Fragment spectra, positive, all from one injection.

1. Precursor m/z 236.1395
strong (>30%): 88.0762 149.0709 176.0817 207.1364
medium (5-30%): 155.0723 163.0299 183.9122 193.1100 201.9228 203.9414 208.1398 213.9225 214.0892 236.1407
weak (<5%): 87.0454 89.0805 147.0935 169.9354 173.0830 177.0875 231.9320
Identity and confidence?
Likely formula C12H17N3O2 ([M+H]+, ion C12H18N3O2+). This scan alone may not settle the call. (p = 0.90). RT = 32 s.
Possible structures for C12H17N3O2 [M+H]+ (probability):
N-(3-amino-4-methylphenyl)morpholine-4-carboxamide, Cc1ccc(NC(=O)N2CCOCC2)cc1N, p=0.21
N-(5-amino-2-methylphenyl)morpholine-4-carboxamide, Cc1ccc(N)cc1NC(=O)N1CCOCC1, p=0.04
none of these, p=0.75
Assigned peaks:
88.0762: C4H10NO+ (C8H8N2O lost)
149.0709: C8H9N2O+ (C4H9NO lost)
176.0817: C9H10N3O+ (C3H8O lost)
236.1407: C12H18N3O2+ (precursor)

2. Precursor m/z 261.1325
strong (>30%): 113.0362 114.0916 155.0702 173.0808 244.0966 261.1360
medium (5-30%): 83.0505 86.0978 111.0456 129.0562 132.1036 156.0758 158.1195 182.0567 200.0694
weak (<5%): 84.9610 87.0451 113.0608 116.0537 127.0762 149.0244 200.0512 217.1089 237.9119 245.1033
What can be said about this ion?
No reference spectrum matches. No confident formula. Low-mass fragments fit 158.1195 C8H16NO2+, 132.1036 C6H14NO2+, 111.0456 C6H7O2+, 86.0978 C5H12N+, 83.0505 C5H7O+. RT = 31 s

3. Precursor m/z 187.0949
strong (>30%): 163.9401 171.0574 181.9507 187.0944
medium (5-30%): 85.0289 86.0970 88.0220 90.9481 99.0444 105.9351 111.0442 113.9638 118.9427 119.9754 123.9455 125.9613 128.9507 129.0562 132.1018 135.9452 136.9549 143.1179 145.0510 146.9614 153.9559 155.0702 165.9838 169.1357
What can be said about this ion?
Reads as inorganic or metal-containing ion. (p = 0.80). RT = 40 s

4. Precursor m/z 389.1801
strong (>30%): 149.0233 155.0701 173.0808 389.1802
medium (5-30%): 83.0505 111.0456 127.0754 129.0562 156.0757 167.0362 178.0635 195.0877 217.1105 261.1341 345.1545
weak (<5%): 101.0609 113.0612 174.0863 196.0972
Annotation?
[M+H]+ of C18H28O9; best candidate, uncertain: 1,4,7,14,17-pentaoxacyclotricosane-8,13,18,23-tetrone, O=C1CCCCC(=O)OCCOC(=O)CCCCC(=O)OCCOCCO1. (p = 0.65). RT = 35 s.
Possible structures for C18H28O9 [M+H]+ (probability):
1,4,7,14,17-pentaoxacyclotricosane-8,13,18,23-tetrone, O=C1CCCCC(=O)OCCOC(=O)CCCCC(=O)OCCOCCO1, p=0.65
none of these, p=0.35
Assigned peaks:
83.0505: C5H7O+
111.0456: C6H7O2+
127.0754: C7H11O2+
129.0562: C6H9O3+
149.0233: C8H5O3+
173.0808: C8H13O4+
195.0877: C7H15O6+ (C11H14O3 lost)
261.1341: C12H21O6+ (C6H8O3 lost)
345.1545: C16H25O8+ (C2H4O lost)
389.1802: C18H29O9+ (precursor)

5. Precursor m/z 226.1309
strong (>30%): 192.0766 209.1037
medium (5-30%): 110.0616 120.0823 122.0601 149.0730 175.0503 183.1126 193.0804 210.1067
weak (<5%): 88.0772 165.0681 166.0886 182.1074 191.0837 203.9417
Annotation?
Ion formula probably C9H16N5O2+. Some main peaks are unassigned, so the spectrum may be mixed. RT = 31 s

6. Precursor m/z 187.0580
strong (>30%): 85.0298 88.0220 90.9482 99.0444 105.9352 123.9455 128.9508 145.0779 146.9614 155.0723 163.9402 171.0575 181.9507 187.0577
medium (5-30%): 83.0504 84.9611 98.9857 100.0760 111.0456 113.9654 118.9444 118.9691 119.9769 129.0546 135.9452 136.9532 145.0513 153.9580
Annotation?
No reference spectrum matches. No confident formula. RT = 30 s

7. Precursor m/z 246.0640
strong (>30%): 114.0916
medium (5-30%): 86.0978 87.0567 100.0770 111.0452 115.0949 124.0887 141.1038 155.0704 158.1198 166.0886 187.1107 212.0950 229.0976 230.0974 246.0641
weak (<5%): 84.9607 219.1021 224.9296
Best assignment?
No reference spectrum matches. Tentative formulas, best first: C9H13ClN3O3+, score 0.13. Low-mass fragments fit 141.1038 C7H13N2O+, 100.0770 C5H10NO+, 87.0567 C3H7N2O+, 86.0978 C5H12N+. RT = 36 s

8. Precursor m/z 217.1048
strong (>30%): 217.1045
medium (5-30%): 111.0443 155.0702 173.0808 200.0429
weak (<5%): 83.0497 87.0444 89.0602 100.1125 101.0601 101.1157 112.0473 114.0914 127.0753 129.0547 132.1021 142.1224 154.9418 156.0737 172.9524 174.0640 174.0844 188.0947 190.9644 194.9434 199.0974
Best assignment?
Ion formula probably C9H14N4NaO+. This scan alone may not settle the call. RT = 34 s

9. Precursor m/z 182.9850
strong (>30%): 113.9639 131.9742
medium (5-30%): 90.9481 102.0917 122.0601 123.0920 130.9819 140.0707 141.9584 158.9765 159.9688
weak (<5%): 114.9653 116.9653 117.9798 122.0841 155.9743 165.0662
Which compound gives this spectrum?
Reads as inorganic or metal-containing ion. (p = 0.80). RT = 36 s

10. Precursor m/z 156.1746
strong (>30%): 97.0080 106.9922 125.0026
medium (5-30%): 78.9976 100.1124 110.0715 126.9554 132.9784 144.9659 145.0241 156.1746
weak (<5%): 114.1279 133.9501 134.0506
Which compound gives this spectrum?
The ion is C10H22N+. Some main peaks are unassigned, so the spectrum may be mixed. RT = 41 s

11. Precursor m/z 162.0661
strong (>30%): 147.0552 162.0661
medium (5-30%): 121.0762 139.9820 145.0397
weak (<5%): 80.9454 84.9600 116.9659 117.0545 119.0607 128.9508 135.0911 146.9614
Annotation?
The ion is C8H8N3O+. This scan alone may not settle the call. RT = 30 s

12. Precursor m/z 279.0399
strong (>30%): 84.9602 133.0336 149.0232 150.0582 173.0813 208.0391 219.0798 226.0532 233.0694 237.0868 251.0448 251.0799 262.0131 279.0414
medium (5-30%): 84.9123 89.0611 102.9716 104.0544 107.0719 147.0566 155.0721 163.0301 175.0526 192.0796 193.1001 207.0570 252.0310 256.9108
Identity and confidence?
Likely calcium adduct ion: CaC9H14NO5Na+. (p = 0.54). RT = 37 s

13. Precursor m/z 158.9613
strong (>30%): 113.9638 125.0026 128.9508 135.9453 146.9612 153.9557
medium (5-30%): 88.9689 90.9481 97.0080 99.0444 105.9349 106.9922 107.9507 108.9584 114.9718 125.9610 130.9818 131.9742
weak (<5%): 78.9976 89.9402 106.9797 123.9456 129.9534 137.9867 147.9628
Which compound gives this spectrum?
Reads as inorganic or metal-containing ion. (p = 0.80). RT = 42 s

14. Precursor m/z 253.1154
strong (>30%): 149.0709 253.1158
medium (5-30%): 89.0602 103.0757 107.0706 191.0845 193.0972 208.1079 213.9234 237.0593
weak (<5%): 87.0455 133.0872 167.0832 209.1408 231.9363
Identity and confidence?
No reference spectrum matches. No confident formula. Low-mass fragments fit 107.0706 C4H11O3+, 89.0602 C4H9O2+, 87.0455 C4H7O2+. Possible markers: 89.0602 (polyethylene glycol unit). RT = 36 s

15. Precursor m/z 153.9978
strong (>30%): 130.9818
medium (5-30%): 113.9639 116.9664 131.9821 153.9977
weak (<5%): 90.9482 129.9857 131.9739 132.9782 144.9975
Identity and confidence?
Reads as inorganic or metal-containing ion. (p = 0.80). RT = 32 s

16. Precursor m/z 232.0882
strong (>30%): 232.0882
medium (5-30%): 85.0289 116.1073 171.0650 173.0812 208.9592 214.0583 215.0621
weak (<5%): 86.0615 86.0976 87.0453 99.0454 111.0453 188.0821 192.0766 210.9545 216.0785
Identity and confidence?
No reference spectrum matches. No confident formula. Low-mass fragments fit 99.0454 C5H7O2+, 87.0453 C4H7O2+, 86.0976 C5H12N+, 86.0615 C4H8NO+. RT = 42 s

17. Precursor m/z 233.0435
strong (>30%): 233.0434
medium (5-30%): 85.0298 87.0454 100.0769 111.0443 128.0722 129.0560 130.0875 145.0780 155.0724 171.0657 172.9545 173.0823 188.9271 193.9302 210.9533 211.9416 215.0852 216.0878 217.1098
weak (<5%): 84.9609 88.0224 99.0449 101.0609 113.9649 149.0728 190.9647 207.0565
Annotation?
Reads as inorganic or metal-containing ion. This scan alone may not settle the call. (p = 0.78). RT = 33 s

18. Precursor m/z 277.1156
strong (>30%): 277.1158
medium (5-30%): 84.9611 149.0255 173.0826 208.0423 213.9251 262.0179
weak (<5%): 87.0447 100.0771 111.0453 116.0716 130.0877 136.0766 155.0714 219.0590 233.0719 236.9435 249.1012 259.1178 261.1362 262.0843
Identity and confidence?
The ion is C12H18N2NaO4+. This ion alone may not settle the call. RT = 40 s

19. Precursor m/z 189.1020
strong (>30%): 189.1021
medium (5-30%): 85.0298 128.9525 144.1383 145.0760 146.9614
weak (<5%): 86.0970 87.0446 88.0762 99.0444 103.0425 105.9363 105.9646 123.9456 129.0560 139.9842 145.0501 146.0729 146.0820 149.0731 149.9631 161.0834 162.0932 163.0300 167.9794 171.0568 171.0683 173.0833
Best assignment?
Likely formula C11H12N2O ([M+H]+, ion C11H13N2O+). RT = 30 s

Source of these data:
Organism or sample type: Homo sapiens
Instrument: Q Exactive
Preparation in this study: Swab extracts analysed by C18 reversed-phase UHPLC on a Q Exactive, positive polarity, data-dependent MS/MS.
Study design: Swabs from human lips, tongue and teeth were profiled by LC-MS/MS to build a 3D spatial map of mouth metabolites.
Material: mouth swab
Method: C18 RP-UHPLC, Q Exactive, positive mode
Dataset: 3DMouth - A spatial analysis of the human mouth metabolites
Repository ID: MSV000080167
